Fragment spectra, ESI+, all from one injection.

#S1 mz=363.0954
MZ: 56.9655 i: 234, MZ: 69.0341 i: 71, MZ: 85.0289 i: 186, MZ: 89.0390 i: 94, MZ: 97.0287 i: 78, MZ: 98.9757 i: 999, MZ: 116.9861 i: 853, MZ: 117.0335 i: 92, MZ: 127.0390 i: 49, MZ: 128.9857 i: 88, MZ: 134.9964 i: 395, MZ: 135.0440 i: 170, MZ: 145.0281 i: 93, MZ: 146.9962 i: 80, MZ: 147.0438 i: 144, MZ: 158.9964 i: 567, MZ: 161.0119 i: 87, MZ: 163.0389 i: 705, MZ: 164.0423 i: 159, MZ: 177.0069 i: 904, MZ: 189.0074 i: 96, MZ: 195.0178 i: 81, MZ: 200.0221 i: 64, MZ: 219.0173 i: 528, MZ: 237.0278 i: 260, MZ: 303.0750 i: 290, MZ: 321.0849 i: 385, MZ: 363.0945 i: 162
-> Probably not a sample metabolite as such: calcium adduct ion, CaC13H23O9+. (p = 0.58). CE 27.5.

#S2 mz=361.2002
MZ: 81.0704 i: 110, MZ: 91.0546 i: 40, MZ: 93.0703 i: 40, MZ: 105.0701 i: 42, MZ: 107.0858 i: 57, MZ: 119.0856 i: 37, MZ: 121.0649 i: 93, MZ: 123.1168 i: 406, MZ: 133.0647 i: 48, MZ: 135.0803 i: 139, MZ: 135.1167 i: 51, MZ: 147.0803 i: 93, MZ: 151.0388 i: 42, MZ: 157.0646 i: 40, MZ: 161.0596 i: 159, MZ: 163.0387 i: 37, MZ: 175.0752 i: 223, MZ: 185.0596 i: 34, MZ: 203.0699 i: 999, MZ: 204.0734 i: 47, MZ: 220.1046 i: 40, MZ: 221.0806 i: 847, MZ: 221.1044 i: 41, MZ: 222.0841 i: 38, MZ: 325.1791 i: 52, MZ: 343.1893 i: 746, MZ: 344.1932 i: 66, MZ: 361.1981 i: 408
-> Likely formula C21H28O5 ([M+H]+, ion C21H29O5+). (p = 0.83). CE 27.5.
Fragment ions: m/z 81.0704 C6H9+; m/z 91.0546 C7H7+; m/z 93.0703 C7H9+; m/z 105.0701 C8H9+; m/z 107.0858 C8H11+; m/z 121.0649 C8H9O+; m/z 123.1168 C9H15+; m/z 133.0647 C9H9O+; m/z 135.0803 C9H11O+; m/z 135.1167 C10H15+; m/z 147.0803 C10H11O+; m/z 151.0388 C8H7O3+; m/z 157.0646 C11H9O+; m/z 161.0596 C10H9O2+; m/z 175.0752 C11H11O2+ loss of C10H18O3; m/z 203.0699 C12H11O3+ loss of C9H18O2; m/z 221.0806 C12H13O4+ loss of C9H16O; m/z 325.1791 C21H25O3+ loss of 2 H2O; m/z 361.1981 C21H29O5+ precursor

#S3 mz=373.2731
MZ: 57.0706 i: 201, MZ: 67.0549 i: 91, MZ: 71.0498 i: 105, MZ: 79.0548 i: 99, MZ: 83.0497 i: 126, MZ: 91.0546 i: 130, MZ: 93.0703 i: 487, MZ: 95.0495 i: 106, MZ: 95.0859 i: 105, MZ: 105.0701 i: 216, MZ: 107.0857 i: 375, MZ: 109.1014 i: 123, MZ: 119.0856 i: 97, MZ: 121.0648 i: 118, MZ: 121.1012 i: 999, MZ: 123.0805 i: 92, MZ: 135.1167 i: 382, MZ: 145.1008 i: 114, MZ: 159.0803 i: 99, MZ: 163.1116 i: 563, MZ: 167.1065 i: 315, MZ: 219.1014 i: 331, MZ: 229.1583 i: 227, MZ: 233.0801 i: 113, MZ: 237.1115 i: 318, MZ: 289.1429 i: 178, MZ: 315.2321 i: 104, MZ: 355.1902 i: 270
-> Best ion formula, uncertain: C24H37O3+. (p = 0.81). CE 27.5.
Fragment ions: m/z 57.0706 C4H9+; m/z 67.0549 C5H7+; m/z 71.0498 C4H7O+; m/z 79.0548 C6H7+; m/z 83.0497 C5H7O+; m/z 91.0546 C7H7+; m/z 93.0703 C7H9+; m/z 95.0495 C6H7O+; m/z 95.0859 C7H11+; m/z 105.0701 C8H9+; m/z 107.0857 C8H11+; m/z 109.1014 C8H13+; m/z 119.0856 C9H11+; m/z 121.0648 C8H9O+; m/z 121.1012 C9H13+; m/z 123.0805 C8H11O+; m/z 135.1167 C10H15+; m/z 145.1008 C11H13+; m/z 159.0803 C11H11O+; m/z 163.1116 C11H15O+; m/z 167.1065 C10H15O2+; m/z 219.1014 C13H15O3+ loss of C11H22; m/z 229.1583 C16H21O+ loss of C8H16O2; m/z 315.2321 C21H31O2+ loss of C3H6O

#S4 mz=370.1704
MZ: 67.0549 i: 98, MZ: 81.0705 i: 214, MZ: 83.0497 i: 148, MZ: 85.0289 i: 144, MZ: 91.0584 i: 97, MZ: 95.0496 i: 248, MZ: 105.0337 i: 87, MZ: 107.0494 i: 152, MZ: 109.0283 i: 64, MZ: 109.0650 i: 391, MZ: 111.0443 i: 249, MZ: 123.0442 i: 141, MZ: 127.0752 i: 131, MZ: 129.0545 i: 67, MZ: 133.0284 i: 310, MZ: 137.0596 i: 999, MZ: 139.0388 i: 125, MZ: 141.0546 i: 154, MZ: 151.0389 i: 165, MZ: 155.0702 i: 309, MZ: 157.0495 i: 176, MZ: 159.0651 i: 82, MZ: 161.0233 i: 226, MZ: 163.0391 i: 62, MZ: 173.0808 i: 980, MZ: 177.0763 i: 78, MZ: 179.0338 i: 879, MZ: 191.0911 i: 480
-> Best ion formula, uncertain: C14H28NO10+. (p = 0.82). CE 27.5.
Fragment ions: m/z 67.0549 C5H7+; m/z 81.0705 C6H9+; m/z 83.0497 C5H7O+; m/z 85.0289 C4H5O2+; m/z 95.0496 C6H7O+; m/z 105.0337 C7H5O+; m/z 107.0494 C7H7O+; m/z 109.0283 C6H5O2+; m/z 109.0650 C7H9O+; m/z 111.0443 C6H7O2+; m/z 123.0442 C7H7O2+; m/z 127.0752 C7H11O2+; m/z 129.0545 C6H9O3+; m/z 133.0284 C8H5O2+; m/z 137.0596 C8H9O2+; m/z 139.0388 C7H7O3+; m/z 141.0546 C7H9O3+; m/z 151.0389 C8H7O3+; m/z 155.0702 C8H11O3+; m/z 157.0495 C7H9O4+; m/z 159.0651 C7H11O4+; m/z 161.0233 C9H5O3+; m/z 163.0391 C9H7O3+; m/z 173.0808 C8H13O4+ loss of C6H15NO6; m/z 177.0763 C7H13O5+ loss of C7H15NO5; m/z 179.0338 C9H7O4+ loss of C5H21NO6; m/z 191.0911 C8H15O5+ loss of C6H13NO5

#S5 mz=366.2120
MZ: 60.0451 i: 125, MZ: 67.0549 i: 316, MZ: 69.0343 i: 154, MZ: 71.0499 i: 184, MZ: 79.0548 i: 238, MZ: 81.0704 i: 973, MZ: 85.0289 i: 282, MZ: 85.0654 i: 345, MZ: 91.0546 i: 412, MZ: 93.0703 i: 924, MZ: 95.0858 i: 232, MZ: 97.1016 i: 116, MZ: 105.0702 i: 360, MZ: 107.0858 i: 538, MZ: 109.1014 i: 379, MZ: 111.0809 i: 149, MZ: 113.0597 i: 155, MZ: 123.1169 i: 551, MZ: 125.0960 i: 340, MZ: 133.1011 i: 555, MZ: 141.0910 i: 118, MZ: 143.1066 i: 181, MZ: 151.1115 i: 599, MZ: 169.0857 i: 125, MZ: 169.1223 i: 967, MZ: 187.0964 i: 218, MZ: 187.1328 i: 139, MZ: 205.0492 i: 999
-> Likely formula C16H28O8 ([M+NH4]+, ion C16H32NO8+). (p = 0.95). CE 27.5.
Fragment ions: m/z 67.0549 C5H7+; m/z 69.0343 C4H5O+; m/z 71.0499 C4H7O+; m/z 79.0548 C6H7+; m/z 81.0704 C6H9+; m/z 85.0289 C4H5O2+; m/z 85.0654 C5H9O+; m/z 91.0546 C7H7+; m/z 93.0703 C7H9+; m/z 95.0858 C7H11+; m/z 97.1016 C7H13+; m/z 105.0702 C8H9+; m/z 107.0858 C8H11+; m/z 109.1014 C8H13+; m/z 111.0809 C7H11O+; m/z 113.0597 C6H9O2+; m/z 123.1169 C9H15+; m/z 125.0960 C8H13O+; m/z 133.1011 C10H13+; m/z 141.0910 C8H13O2+; m/z 143.1066 C8H15O2+; m/z 151.1115 C10H15O+; m/z 169.0857 C9H13O3+ loss of C7H19NO5; m/z 169.1223 C10H17O2+ loss of C6H15NO6; m/z 187.0964 C9H15O4+ loss of C7H17NO4; m/z 187.1328 C10H19O3+ loss of C6H13NO5

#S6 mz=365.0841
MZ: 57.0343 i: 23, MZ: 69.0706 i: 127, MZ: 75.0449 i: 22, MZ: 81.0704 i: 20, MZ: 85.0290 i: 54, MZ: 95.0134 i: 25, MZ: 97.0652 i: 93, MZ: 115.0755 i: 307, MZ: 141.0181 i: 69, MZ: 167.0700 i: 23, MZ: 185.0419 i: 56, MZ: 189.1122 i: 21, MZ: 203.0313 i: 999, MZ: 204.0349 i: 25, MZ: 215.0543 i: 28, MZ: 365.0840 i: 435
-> Best ion formula, uncertain: C15H18NaO9+. (p = 0.68). CE 27.5.
Ranked candidates for C15H18O9 [M+Na]+: Caffeic acid hexoside, O=C(C=Cc1ccc(O)c(O)c1)OC1OC(CO)C(O)C(O)C1O, p=19%; something else, p=81%
Fragment ions: m/z 69.0706 C5H9+; m/z 85.0290 C4H5O2+; m/z 97.0652 C6H9O+; m/z 115.0755 C6H11O2+; m/z 141.0181 C6H5O4+; m/z 185.0419 C6H10NaO5+ loss of C9H8O4; m/z 203.0313 C9H8NaO4+ loss of C6H10O5; m/z 365.0840 C15H18NaO9+ precursor

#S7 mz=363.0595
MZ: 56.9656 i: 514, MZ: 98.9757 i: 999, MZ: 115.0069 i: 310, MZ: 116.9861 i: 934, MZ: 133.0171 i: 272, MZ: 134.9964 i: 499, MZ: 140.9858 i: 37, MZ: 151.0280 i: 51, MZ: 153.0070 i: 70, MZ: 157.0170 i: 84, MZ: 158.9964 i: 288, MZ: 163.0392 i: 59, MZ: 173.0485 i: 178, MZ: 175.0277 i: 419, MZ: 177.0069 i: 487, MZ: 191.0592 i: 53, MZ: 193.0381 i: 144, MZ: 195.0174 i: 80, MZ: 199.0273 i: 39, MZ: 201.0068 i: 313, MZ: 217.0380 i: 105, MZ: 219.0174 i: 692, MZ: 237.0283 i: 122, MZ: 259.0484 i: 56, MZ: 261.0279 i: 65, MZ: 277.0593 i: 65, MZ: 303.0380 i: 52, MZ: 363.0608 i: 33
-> Probably not a sample metabolite as such: calcium adduct ion, CaC12H19O10+. (p = 0.77). CE 27.5.

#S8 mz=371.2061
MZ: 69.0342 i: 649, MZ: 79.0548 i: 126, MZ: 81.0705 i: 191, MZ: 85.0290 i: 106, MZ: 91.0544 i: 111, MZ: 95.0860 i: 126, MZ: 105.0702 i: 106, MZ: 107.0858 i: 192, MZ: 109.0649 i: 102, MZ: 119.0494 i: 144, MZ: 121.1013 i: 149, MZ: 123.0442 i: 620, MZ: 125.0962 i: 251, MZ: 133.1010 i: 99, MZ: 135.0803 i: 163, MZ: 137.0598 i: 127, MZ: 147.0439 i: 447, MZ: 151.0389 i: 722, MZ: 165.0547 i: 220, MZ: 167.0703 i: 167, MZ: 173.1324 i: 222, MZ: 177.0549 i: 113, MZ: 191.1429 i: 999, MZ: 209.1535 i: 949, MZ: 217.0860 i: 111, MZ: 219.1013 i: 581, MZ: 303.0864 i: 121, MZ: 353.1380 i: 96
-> Likely formula C19H30O7 ([M+H]+, ion C19H31O7+). (p = 0.86). CE 27.5.
Fragment ions: m/z 69.0342 C4H5O+; m/z 79.0548 C6H7+; m/z 81.0705 C6H9+; m/z 85.0290 C4H5O2+; m/z 91.0544 C7H7+; m/z 95.0860 C7H11+; m/z 105.0702 C8H9+; m/z 107.0858 C8H11+; m/z 109.0649 C7H9O+; m/z 119.0494 C8H7O+; m/z 121.1013 C9H13+; m/z 123.0442 C7H7O2+; m/z 125.0962 C8H13O+; m/z 133.1010 C10H13+; m/z 135.0803 C9H11O+; m/z 137.0598 C8H9O2+; m/z 147.0439 C9H7O2+; m/z 151.0389 C8H7O3+; m/z 165.0547 C9H9O3+; m/z 167.0703 C9H11O3+; m/z 173.1324 C13H17+ loss of C6H14O7; m/z 177.0549 C10H9O3+ loss of C9H22O4; m/z 191.1429 C13H19O+ loss of C6H12O6; m/z 209.1535 C13H21O2+ loss of C6H10O5

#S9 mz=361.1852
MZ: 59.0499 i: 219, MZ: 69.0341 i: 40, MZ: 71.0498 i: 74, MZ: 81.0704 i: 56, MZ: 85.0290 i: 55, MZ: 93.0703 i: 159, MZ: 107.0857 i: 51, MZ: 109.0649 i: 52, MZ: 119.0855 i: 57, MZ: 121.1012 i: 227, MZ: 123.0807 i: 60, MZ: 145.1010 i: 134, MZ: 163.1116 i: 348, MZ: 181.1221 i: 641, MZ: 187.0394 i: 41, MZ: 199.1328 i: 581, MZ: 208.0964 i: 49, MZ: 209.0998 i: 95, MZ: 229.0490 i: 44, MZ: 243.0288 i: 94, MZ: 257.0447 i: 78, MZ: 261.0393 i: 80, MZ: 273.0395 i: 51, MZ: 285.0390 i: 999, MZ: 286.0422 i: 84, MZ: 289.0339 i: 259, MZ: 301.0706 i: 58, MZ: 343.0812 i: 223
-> The ion is C17H29O8+. (p = 0.98). CE 27.5.
Fragment ions: m/z 59.0499 C3H7O+; m/z 69.0341 C4H5O+; m/z 71.0498 C4H7O+; m/z 81.0704 C6H9+; m/z 85.0290 C4H5O2+; m/z 93.0703 C7H9+; m/z 107.0857 C8H11+; m/z 109.0649 C7H9O+; m/z 119.0855 C9H11+; m/z 121.1012 C9H13+; m/z 123.0807 C8H11O+; m/z 145.1010 C11H13+; m/z 163.1116 C11H15O+ loss of C6H14O7; m/z 181.1221 C11H17O2+ loss of C6H12O6; m/z 187.0394 C11H7O3+ loss of C6H22O5; m/z 199.1328 C11H19O3+ loss of C6H10O5

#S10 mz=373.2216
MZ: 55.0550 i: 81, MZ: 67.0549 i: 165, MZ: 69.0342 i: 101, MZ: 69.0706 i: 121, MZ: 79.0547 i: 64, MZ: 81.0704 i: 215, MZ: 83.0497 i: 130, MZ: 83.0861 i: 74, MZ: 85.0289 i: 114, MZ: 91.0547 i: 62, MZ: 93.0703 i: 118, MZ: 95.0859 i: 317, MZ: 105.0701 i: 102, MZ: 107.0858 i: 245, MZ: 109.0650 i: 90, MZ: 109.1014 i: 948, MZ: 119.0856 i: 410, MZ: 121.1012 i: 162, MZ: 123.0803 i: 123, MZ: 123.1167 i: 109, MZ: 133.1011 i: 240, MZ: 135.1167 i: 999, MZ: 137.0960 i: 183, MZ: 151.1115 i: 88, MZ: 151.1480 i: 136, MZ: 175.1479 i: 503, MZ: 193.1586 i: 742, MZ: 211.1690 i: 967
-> Likely formula C19H32O7 ([M+H]+, ion C19H33O7+). Likely class: Fatty Acyls. (p = 0.97). CE 27.5.
Ranked candidates for C19H32O7 [M+H]+: CC1=CC(=O)CC(C)(C)C1CCC(C)OC1OC(CO)C(O)C(O)C1O, p=12%; something else, p=88%
Fragment ions: m/z 55.0550 C4H7+; m/z 67.0549 C5H7+; m/z 69.0342 C4H5O+; m/z 69.0706 C5H9+; m/z 79.0547 C6H7+; m/z 81.0704 C6H9+; m/z 83.0497 C5H7O+; m/z 83.0861 C6H11+; m/z 85.0289 C4H5O2+; m/z 91.0547 C7H7+; m/z 93.0703 C7H9+; m/z 95.0859 C7H11+; m/z 105.0701 C8H9+; m/z 107.0858 C8H11+; m/z 109.0650 C7H9O+; m/z 109.1014 C8H13+; m/z 119.0856 C9H11+; m/z 121.1012 C9H13+; m/z 123.0803 C8H11O+; m/z 123.1167 C9H15+; m/z 133.1011 C10H13+; m/z 135.1167 C10H15+; m/z 137.0960 C9H13O+; m/z 151.1115 C10H15O+; m/z 151.1480 C11H19+; m/z 175.1479 C13H19+ loss of C6H14O7; m/z 193.1586 C13H21O+ loss of C6H12O6; m/z 211.1690 C13H23O2+ loss of C6H10O5

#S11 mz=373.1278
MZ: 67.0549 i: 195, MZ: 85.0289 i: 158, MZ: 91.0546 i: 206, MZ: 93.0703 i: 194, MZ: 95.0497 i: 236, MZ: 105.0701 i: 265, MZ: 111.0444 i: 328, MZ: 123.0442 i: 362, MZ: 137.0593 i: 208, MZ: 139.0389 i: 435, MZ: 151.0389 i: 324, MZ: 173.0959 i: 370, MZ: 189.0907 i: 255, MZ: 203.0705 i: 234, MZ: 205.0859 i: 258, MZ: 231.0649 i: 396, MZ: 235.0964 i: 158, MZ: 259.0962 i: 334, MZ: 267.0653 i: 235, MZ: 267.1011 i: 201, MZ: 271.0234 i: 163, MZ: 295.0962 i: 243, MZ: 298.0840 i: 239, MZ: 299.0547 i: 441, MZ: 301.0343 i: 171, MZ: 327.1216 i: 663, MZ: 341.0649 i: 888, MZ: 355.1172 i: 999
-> Likely formula C20H20O7 ([M+H]+, ion C20H21O7+). (p = 0.84). CE 27.5.
Fragment ions: m/z 67.0549 C5H7+; m/z 85.0289 C4H5O2+; m/z 91.0546 C7H7+; m/z 93.0703 C7H9+; m/z 95.0497 C6H7O+; m/z 105.0701 C8H9+; m/z 111.0444 C6H7O2+; m/z 123.0442 C7H7O2+; m/z 137.0593 C8H9O2+; m/z 139.0389 C7H7O3+; m/z 151.0389 C8H7O3+; m/z 173.0959 C12H13O+; m/z 189.0907 C12H13O2+ loss of C8H8O5; m/z 203.0705 C12H11O3+ loss of C8H10O4; m/z 205.0859 C12H13O3+ loss of C8H8O4; m/z 231.0649 C13H11O4+ loss of C7H10O3; m/z 235.0964 C13H15O4+ loss of C7H6O3; m/z 259.0962 C15H15O4+ loss of C5H6O3; m/z 267.0653 C16H11O4+ loss of C4H10O3; m/z 267.1011 C17H15O3+ loss of C3H6O4; m/z 295.0962 C18H15O4+ loss of C2H6O3; m/z 298.0840 C17H14O5+•; m/z 299.0547 C16H11O6+ loss of C4H10O; m/z 301.0343 C15H9O7+ loss of C5H12; m/z 355.1172 C20H19O6+ loss of H2O

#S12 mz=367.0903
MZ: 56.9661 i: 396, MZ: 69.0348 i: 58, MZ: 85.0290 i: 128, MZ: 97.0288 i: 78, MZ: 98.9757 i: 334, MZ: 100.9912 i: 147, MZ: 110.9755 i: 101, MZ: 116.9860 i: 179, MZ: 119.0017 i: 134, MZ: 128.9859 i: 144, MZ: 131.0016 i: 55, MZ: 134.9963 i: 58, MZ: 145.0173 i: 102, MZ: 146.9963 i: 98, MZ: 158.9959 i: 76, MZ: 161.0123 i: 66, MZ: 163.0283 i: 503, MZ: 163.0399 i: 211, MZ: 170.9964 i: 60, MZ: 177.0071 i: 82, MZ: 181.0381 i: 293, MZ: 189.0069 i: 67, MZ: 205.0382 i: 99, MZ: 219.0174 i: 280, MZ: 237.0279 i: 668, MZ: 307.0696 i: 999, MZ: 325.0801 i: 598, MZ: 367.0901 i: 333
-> Probably not a sample metabolite as such: calcium adduct ion, CaC12H23O10+. (p = 0.58). CE 27.5.

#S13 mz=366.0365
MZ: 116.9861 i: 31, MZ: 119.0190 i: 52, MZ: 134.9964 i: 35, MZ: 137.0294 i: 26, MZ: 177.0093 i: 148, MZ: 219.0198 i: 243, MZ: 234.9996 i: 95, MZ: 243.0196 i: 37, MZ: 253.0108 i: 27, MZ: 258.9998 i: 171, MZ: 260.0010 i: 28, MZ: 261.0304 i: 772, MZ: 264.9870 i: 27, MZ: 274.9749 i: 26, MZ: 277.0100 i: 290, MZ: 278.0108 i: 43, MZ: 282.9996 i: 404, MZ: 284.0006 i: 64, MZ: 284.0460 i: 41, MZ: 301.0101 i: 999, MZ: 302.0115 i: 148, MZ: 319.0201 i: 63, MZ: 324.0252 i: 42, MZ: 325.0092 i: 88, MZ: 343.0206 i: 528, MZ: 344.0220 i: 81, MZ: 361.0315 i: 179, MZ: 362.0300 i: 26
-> Reads as metal adduct ion. (p = 0.53). CE 27.5.

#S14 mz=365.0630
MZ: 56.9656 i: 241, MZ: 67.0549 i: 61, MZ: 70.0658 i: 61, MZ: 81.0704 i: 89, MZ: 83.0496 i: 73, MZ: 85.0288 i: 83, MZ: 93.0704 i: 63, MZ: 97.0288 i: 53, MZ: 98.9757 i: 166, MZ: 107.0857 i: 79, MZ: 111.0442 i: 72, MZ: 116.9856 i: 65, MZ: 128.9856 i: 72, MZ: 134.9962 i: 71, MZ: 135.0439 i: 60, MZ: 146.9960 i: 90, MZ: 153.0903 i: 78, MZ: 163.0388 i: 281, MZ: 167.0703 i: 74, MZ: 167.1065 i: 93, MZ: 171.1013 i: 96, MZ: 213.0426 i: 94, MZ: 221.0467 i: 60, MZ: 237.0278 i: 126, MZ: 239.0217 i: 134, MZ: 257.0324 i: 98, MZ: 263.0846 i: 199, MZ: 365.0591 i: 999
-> By mass alone: 111.0442 C6H7O2+, 107.0857 C8H11+, 97.0288 C5H5O2+, 93.0704 C7H9+, 85.0288 C4H5O2+, 83.0496 C5H7O+, 81.0704 C6H9+, 70.0658 C4H8N+, 67.0549 C5H7+. Often a marker: 70.0658 (proline immonium); isomers are possible. No confident formula. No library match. CE 27.5.

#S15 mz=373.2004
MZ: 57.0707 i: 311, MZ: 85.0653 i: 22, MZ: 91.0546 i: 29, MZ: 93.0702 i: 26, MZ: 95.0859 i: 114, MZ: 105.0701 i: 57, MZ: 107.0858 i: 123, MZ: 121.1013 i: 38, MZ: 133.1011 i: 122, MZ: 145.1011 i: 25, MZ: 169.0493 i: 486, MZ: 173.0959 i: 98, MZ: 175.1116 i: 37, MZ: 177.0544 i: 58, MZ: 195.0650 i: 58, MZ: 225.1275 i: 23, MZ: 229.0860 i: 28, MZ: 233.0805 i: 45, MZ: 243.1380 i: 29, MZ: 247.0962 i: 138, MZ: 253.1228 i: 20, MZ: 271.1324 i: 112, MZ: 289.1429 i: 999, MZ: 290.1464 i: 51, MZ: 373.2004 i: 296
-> Likely formula C22H28O5 ([M+H]+, ion C22H29O5+). (p = 0.85). CE 27.5.
Fragment ions: m/z 57.0707 C4H9+; m/z 95.0859 C7H11+; m/z 105.0701 C8H9+; m/z 107.0858 C8H11+; m/z 133.1011 C10H13+; m/z 169.0493 C8H9O4+; m/z 173.0959 C12H13O+; m/z 177.0544 C10H9O3+ loss of C12H20O2; m/z 195.0650 C10H11O4+ loss of C12H18O; m/z 233.0805 C13H13O4+ loss of C9H16O; m/z 247.0962 C14H15O4+ loss of C8H14O; m/z 271.1324 C17H19O3+ loss of C5H10O2; m/z 289.1429 C17H21O4+ loss of C5H8O; m/z 373.2004 C22H29O5+ precursor

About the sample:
Species named by the depositors: Hypericum longistylum
Acquired on: Q Exactive
Project: Reference metabolome of Hypericum longistylum, several tissues, redundant spectra removed
